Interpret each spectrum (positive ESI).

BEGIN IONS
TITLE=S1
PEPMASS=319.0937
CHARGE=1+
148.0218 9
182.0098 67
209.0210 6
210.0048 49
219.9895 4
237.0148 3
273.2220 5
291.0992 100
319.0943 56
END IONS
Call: Precursor loses CO to 291.0992. Likely formula C16H18N2OS2 ([M+H]+, ion C16H19N2OS2+). Estimated probability 0.87. RT = 3.8 min

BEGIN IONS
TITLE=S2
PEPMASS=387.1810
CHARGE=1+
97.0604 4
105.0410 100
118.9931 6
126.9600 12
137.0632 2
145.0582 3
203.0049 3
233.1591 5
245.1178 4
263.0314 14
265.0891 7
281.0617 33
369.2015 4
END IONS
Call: Tentative composition C22H27O6+. This ion alone may not settle the call. Much of the strong signal is not assigned to this ion. RT = 3.6 min

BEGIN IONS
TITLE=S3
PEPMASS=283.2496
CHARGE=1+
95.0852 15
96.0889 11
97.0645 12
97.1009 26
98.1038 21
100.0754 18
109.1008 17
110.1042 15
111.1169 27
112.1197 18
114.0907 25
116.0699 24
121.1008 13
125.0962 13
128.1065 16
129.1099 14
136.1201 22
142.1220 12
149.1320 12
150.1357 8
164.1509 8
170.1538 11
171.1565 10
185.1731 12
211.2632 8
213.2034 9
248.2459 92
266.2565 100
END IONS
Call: Not annotated. RT = 4.4 min

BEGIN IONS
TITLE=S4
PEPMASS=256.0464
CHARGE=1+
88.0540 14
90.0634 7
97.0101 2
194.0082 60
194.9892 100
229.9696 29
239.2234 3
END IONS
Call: The ion is C11H14NO2S2+. A better scan would help confirm this. Much of the strong signal is not assigned to this ion. RT = 3.5 min

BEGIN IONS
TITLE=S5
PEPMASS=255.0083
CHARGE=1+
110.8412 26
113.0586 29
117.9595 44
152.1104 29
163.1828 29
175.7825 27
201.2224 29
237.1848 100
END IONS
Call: Tentative composition C10H11N2S3+. A better scan would help confirm this. RT = 3.5 min

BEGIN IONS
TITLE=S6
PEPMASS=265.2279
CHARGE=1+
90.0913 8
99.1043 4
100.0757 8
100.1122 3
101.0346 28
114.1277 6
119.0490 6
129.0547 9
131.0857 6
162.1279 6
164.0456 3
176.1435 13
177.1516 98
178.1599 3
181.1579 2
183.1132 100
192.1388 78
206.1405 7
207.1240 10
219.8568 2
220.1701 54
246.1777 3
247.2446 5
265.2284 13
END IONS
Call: Precursor loses C2H7N to 220.1701. Fragments with one fitting formula: 162.1279 C11H16N+, 114.1277 C7H16N+, 100.0757 C5H10NO+, 90.0913 C4H12NO+. RT = 3.5 min

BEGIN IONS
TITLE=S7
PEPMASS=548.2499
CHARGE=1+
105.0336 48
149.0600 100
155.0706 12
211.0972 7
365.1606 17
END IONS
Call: Likely bis[2-(2-benzoyloxyethoxy)ethyl] hexanedioate, O=C(CCCCC(=O)OCCOCCOC(=O)c1ccccc1)OCCOCCOC(=O)c1ccccc1 (C28H34O10, [M+NH4]+). Class: Benzene and substituted derivatives. Estimated probability 0.72. RT = 3.9 min.
Chance of each structure for C28H34O10 [M+NH4]+: 72% bis[2-(2-benzoyloxyethoxy)ethyl] hexanedioate, O=C(CCCCC(=O)OCCOCCOC(=O)c1ccccc1)OCCOCCOC(=O)c1ccccc1; 4% O=C(CCCCC(=O)OCCOCCC(=O)Oc1ccccc1)OCCOCCOC(=O)c1ccccc1; 24% something else

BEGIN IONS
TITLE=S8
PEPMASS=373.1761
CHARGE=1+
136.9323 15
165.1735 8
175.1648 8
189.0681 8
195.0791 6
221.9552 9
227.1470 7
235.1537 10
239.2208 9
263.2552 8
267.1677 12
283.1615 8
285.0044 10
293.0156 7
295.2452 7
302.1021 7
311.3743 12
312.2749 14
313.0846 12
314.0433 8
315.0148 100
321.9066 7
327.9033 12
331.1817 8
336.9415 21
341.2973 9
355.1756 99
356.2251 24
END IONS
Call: Tentative composition C20H25N2O5+. A better scan would help confirm this. Much of the strong signal is not assigned to this ion. RT = 4.1 min

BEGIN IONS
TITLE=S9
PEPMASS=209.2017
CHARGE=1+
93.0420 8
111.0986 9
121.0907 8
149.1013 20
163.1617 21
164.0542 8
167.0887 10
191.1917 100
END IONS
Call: Tentative composition C13H25N2+. A better scan would help confirm this. RT = 3.5 min

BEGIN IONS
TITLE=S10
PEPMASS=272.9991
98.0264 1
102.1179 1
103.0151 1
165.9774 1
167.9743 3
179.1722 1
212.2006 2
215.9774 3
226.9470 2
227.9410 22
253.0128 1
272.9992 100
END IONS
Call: Likely inorganic or metal-containing ion. Estimated probability 0.80. RT = 3.8 min

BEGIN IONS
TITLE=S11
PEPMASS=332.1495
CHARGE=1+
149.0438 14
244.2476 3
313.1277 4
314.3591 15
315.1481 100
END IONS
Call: Tentative composition C18H22NO5+. Estimated probability 0.82. RT = 4.2 min.
Chance of each structure for C18H22NO5 [M]+: 22% COC1C=CC23c4cc5c(cc4C(O)[N+](C)(CC2O)C3C1)OCO5; 78% something else

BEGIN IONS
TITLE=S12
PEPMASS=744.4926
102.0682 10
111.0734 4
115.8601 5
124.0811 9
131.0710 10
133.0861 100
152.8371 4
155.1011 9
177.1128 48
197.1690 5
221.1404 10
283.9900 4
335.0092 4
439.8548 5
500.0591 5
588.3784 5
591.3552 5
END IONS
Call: Fragments with one fitting formula: 133.0861 C6H13O3+, 131.0710 C6H11O3+. RT = 4.3 min

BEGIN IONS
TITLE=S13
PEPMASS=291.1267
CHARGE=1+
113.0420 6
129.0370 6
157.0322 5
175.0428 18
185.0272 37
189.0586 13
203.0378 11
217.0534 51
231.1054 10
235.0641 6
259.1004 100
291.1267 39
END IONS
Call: Precursor loses CH4O to 259.1004, C2H4O2 to 231.1054. Assigned ions: 259.1004 C12H19O4S+, 217.0534 C9H13O4S+, 175.0428 C7H11O3S+. Tentative composition C13H23O5S+. Estimated probability 0.66. RT = 3.5 min

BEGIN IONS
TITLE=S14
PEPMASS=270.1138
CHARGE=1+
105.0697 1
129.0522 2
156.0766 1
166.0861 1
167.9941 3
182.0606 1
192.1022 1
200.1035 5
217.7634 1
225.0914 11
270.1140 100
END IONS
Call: Precursor loses CH3NO to 225.0914. Likely formula C11H21NO3S ([M+Na]+, ion C11H21NNaO3S+). This ion alone may not settle the call. Estimated probability 0.77. RT = 3.4 min

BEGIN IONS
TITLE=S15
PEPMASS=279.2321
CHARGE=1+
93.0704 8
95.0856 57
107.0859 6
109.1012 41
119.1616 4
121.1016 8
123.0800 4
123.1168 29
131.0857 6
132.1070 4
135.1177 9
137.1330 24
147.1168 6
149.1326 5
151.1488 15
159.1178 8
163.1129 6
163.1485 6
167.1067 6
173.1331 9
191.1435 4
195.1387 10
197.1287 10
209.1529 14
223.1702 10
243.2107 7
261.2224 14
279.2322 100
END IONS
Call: Precursor loses H2O to 261.2224, 2 H2O to 243.2107, C4H8 to 223.1702. The ion is C18H31O2+. Class: Fatty Acyls. Estimated probability 1.00. RT = 4.3 min

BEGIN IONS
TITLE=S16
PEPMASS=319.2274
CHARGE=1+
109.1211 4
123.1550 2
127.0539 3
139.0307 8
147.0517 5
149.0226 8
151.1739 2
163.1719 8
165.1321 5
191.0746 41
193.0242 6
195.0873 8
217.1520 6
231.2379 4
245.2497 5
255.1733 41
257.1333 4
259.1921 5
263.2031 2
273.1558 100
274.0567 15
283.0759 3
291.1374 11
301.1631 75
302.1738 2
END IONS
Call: Tentative composition C20H31O3+. A better scan would help confirm this. Much of the strong signal is not assigned to this ion. RT = 4.4 min

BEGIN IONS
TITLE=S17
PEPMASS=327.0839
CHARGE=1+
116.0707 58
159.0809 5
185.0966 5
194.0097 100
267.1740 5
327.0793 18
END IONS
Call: Fragments with one fitting formula: 116.0707 C5H10NO2+. Tentative formulas, best first: C14H19N2O3S2+, score 0.44. RT = 4.0 min

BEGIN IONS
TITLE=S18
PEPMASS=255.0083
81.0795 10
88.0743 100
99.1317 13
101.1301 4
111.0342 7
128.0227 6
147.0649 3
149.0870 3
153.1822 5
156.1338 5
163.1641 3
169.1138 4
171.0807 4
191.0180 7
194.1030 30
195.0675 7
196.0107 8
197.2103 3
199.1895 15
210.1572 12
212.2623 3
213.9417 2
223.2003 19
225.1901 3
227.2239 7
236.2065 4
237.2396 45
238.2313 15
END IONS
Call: Tentative composition C10H11N2S3+. A better scan would help confirm this. Much of the strong signal is not assigned to this ion. RT = 3.4 min

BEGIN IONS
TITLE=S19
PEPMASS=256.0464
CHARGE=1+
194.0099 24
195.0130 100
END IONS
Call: The ion is C11H14NO2S2+. A better scan would help confirm this. Much of the strong signal is not assigned to this ion. RT = 3.4 min

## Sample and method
Species: Homo sapiens
Acquired on: LTQ Orbitrap Velos
Sample metadata: treatment: SARS-CoV-2 infection (USA-WA1/2020); strain: HEK293T-ACE2; material: cells
Study: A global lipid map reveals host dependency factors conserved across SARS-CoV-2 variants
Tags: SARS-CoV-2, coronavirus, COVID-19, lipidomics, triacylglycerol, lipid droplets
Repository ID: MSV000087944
